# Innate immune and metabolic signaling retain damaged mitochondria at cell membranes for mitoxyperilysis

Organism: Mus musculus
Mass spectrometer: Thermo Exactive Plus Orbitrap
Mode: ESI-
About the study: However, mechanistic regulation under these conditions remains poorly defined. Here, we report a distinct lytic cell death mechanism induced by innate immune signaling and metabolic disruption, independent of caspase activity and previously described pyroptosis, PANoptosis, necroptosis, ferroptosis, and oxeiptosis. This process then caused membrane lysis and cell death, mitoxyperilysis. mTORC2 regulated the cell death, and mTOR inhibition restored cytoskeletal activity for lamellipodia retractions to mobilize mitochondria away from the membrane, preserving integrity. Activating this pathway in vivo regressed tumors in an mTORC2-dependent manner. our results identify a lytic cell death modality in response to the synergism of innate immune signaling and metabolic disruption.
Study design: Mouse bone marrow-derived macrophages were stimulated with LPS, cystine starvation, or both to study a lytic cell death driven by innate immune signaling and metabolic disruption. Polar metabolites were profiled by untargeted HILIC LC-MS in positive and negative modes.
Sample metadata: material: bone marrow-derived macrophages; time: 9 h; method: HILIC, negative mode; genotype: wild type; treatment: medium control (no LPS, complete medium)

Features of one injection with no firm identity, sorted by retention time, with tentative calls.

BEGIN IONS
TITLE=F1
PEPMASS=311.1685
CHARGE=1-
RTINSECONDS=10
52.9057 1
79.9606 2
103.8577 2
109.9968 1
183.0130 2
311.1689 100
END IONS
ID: [M-H]- of C17H28O3S; a weak lead is C11-LAS, CCCCCCC(CCCC)c1ccc(S(=O)(=O)O)cc1 or something close to it.

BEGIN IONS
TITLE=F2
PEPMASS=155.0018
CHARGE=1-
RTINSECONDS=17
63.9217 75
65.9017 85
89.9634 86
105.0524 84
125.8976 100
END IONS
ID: Reads as inorganic or metal-containing ion.

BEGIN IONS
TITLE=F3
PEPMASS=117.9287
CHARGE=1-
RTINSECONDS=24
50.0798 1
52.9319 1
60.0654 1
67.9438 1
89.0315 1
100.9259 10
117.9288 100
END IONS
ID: Reads as inorganic or metal-containing ion.

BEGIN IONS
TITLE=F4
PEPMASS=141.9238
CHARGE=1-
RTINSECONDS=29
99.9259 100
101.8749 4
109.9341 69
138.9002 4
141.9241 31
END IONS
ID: Reads as inorganic or metal-containing ion.

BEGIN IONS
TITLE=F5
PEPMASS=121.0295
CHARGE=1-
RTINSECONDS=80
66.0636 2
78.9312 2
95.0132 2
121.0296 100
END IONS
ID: Ion C7H5O2-, likely [M-H]- of C7H6O2; structure open.

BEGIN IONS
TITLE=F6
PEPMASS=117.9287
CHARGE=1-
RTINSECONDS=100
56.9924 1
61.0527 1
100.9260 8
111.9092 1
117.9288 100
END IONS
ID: Reads as inorganic or metal-containing ion.

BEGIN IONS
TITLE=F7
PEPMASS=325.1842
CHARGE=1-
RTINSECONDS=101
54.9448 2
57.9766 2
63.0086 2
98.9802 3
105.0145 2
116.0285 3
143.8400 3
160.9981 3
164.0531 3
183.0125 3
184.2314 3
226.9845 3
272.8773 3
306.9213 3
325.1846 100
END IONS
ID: Best ion formula, uncertain: C18H29O3S-. A better scan would help confirm this.

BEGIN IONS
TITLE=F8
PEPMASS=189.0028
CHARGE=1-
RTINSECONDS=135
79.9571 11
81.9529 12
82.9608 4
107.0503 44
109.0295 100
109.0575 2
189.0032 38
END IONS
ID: Ion C7H6FO3S-, likely [M-H]- of C7H7FO3S; structure open. The spectrum may be mixed.
Possible structures for C7H7FO3S [M-H]- (probability): 1-fluorosulfonyloxy-2-methylbenzene, Cc1ccccc1OS(=O)(=O)F 0.09; 1-fluorosulfonyloxy-4-methylbenzene, Cc1ccc(OS(=O)(=O)F)cc1 0.05; 1-fluorosulfonyloxy-3-methylbenzene, Cc1cccc(OS(=O)(=O)F)c1 0.04; none of these 0.82

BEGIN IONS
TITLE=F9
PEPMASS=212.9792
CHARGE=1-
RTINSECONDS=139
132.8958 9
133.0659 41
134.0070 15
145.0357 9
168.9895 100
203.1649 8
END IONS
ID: Precursor loses CO2 to 168.9895. Tentatively PFBA, O=C(O)C(F)(F)C(F)(F)C(F)(F)F (C4HF7O2, [M-H]-). Class: Alkyl halides.
Possible structures for C4HF7O2 [M-H]- (probability): PFBA, O=C(O)C(F)(F)C(F)(F)C(F)(F)F 0.64; 2,3,3,3-tetrafluoro-2-(trifluoromethyl)propanoic acid, O=C(O)C(F)(C(F)(F)F)C(F)(F)F 0.09; none of these 0.27

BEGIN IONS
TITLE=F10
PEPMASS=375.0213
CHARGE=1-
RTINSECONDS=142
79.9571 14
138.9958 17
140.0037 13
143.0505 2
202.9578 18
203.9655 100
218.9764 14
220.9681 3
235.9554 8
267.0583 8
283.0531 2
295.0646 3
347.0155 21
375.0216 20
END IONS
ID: [M-H]- of C17H13ClN2O4S; a weak lead is Cc1cc(S(=O)(=O)O)c(N=Nc2c(O)ccc3ccccc23)cc1Cl or something close to it.
Possible structures for C17H13ClN2O4S [M-H]- (probability): Cc1cc(N=Nc2c(O)ccc3ccccc23)c(S(=O)(=O)O)cc1Cl 0.28; Cc1cc(S(=O)(=O)O)c(N=Nc2c(O)ccc3ccccc23)cc1Cl 0.13; Cc1c(Cl)cc(S(=O)(=O)O)cc1N=Nc1ccc(O)c2ccccc12 0.04; Cc1c(Cl)cc(S(=O)(=O)O)cc1N=Nc1c(O)ccc2ccccc12 0.04; none of these 0.51

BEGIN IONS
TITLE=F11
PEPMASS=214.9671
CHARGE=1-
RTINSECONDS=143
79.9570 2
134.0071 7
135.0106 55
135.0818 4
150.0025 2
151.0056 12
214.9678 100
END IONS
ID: Precursor loses SO3 to 135.0106. The ion is C7H4NO3S2-. The selected precursor is its M+1 isotope peak.

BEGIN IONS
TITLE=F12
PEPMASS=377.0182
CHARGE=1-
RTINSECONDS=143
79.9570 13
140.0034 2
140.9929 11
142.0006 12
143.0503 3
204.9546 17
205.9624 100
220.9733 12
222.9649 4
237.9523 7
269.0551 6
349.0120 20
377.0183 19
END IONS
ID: Best ion formula, uncertain: C17H12ClN2O4S-. The selected precursor is its M+2 isotope peak.

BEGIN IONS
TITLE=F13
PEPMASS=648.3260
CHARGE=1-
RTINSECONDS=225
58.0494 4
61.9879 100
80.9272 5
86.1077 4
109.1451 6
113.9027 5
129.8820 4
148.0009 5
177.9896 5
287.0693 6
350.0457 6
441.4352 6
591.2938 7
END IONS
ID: No confident match or formula.

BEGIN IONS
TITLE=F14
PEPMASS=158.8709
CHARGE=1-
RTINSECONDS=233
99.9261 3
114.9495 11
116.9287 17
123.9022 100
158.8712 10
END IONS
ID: Reads as inorganic or metal-containing ion.

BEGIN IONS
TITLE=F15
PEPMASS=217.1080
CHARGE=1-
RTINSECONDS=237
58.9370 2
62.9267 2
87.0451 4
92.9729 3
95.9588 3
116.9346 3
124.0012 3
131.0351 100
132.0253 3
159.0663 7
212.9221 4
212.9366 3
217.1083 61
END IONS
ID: Small ions: 159.0663 C7H11O4-, 131.0351 C5H7O4-.

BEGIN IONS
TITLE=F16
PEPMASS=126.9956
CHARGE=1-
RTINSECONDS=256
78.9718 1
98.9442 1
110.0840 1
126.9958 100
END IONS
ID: Best ion formula, uncertain: C5H4O2P-.

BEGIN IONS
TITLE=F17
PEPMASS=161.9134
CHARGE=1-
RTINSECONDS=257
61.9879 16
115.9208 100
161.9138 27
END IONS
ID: Reads as inorganic or metal-containing ion.

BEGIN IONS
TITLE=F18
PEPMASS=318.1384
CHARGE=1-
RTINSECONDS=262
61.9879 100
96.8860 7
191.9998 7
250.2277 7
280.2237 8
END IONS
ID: Best ion formula, uncertain: C13H21N2O7-. The selected precursor is its M+1 isotope peak.

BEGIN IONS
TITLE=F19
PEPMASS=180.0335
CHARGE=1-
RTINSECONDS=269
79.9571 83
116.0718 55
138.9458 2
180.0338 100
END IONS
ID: Tentatively Acamprosate, CC(=O)NCCCS(=O)(=O)O (C5H11NO4S, [M-H]-). Class: Organic sulfonic acids and derivatives.
Possible structures for C5H11NO4S [M-H]- (probability): Acamprosate, CC(=O)NCCCS(=O)(=O)O 0.56; 2-(propanoylamino)ethanesulfonic acid, CCC(=O)NCCS(=O)(=O)O 0.14; none of these 0.30
